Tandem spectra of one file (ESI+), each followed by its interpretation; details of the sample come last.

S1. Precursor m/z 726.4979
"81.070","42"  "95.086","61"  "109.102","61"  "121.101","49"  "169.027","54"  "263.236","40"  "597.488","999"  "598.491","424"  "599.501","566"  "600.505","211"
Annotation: Ranked ion formulas (unconfirmed): C43H68NO8+ (score 0.13, explains 97%). Elutes at 1262 s.

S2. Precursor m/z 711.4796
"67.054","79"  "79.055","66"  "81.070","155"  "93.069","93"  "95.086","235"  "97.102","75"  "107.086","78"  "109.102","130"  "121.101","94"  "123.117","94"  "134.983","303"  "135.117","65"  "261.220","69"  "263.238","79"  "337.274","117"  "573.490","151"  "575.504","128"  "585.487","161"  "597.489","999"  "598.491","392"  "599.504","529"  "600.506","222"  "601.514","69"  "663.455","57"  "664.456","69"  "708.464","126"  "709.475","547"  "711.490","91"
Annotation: Unknown. Elutes at 1266 s.

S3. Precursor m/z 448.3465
"57.070","85" [C4H9+]  "71.085","128" [C5H11+]  "85.101","80" [C6H13+]  "149.024","999" [C8H5O3+]  "150.027","76"  "167.034","169" [C8H7O4+]
Annotation: Best ion formula, uncertain: C27H46NO4+. Elutes at 1268 s.

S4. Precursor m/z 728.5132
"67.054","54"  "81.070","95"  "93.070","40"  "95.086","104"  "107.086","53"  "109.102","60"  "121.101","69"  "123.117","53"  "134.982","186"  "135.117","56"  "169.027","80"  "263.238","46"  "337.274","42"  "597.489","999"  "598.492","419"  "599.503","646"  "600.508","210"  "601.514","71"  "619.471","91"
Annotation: Ranked ion formulas (unconfirmed): C43H70NO8+ (score 0.17, explains 94%). Elutes at 1280 s.

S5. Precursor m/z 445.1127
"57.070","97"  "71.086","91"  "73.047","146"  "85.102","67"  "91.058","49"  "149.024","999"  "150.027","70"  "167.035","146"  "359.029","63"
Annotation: Reads as metal adduct ion. Elutes at 1292 s.

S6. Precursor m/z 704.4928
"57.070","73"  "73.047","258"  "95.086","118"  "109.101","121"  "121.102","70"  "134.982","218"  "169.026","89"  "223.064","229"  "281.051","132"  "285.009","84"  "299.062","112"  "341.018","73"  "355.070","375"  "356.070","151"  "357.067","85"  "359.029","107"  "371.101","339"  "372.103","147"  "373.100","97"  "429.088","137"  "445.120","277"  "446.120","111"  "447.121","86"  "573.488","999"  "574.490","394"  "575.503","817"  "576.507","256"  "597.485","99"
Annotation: Unknown. Elutes at 1295 s.

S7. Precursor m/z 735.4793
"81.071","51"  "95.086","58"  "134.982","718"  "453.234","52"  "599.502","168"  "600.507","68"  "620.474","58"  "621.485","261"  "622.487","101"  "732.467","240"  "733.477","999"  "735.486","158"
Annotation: Not annotated. Elutes at 1297 s.

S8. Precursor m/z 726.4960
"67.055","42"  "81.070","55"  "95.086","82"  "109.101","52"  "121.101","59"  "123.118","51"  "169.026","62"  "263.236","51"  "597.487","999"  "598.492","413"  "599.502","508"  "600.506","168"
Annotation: Ranked ion formulas (unconfirmed): C43H68NO8+ (score 0.15, explains 93%). Elutes at 1300 s.

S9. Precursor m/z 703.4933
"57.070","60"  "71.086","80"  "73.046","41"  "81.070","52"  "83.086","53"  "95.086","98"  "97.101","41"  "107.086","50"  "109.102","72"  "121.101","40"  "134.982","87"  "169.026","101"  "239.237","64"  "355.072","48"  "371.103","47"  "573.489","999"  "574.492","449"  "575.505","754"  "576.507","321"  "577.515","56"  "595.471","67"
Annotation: No annotation. Elutes at 1304 s.

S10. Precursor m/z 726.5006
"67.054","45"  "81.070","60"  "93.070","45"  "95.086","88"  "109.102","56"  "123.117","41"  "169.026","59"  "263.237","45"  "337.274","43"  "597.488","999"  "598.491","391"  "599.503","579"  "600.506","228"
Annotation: Ranked ion formulas (unconfirmed): C43H68NO8+ (score 0.14, explains 94%). Elutes at 1326 s.

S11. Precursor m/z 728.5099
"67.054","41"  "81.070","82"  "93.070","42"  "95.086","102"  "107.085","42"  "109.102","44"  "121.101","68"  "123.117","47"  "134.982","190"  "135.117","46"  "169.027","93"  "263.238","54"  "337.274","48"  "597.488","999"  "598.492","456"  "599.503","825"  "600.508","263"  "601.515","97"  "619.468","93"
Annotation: Ranked ion formulas (unconfirmed): C41H71NNaO8+ (score 0.09, explains 94%). Elutes at 1333 s.

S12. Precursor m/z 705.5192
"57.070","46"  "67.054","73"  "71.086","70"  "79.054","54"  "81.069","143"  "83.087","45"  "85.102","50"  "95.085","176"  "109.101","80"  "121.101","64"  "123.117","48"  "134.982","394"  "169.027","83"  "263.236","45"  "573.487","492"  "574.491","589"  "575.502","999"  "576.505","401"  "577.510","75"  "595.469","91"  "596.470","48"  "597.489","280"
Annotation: No confident match or formula. Elutes at 1338 s.

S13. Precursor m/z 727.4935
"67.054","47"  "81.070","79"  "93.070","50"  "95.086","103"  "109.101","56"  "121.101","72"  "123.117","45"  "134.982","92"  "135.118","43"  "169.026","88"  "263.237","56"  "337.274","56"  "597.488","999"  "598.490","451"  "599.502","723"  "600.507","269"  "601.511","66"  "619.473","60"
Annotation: Ranked ion formulas (unconfirmed): C42H67N2O8+ (score 0.12, explains 100%). Elutes at 1339 s.

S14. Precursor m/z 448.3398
"57.070","55" [C4H9+]  "71.086","97" [C5H11+]  "85.101","91" [C6H13+]  "149.024","999" [C8H5O3+]  "150.027","102"  "167.034","117" [C8H7O4+]
Annotation: Best ion formula, uncertain: C27H46NO4+. Elutes at 1348 s.

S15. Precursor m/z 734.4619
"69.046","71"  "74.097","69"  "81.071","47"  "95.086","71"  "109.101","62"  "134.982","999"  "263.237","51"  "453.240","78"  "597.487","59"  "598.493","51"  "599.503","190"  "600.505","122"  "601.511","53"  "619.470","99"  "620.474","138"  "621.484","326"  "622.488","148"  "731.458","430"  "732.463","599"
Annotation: No annotation. Elutes at 1375 s.

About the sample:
Instrument: impact II
Run details: method: reversed-phase, positive mode; run type: blank
Title: MetaboLights MTBLS1572 - GNPS Comparison of Full-Scan, Data-Dependent, and Data-Independent Acquisition Modes in Liquid Chromatography-Mass Spectrometry Based Untargeted Metabolomics.
Accession: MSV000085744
